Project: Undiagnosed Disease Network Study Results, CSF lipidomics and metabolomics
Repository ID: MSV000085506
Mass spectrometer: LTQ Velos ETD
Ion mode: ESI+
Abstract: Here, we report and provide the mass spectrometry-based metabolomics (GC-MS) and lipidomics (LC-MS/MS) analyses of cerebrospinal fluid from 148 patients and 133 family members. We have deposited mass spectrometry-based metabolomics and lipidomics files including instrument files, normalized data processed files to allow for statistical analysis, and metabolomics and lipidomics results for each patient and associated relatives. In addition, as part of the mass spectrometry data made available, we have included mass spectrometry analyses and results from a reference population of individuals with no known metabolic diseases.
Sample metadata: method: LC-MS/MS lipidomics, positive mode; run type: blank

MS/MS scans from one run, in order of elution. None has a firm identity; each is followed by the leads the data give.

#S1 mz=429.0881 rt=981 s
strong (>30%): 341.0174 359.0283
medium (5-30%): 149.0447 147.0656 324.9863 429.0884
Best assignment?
Reads as siloxane background ion.

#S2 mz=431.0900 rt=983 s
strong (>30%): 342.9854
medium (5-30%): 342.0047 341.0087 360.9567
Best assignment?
Reads as inorganic or metal-containing ion. This scan alone may not settle the call.

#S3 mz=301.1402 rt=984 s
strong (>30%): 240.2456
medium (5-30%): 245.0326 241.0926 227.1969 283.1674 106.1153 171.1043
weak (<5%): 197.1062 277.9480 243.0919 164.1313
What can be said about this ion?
Ion formula C16H22NaO4+; adduct and structure open. Another ion of the same compound would help confirm this.
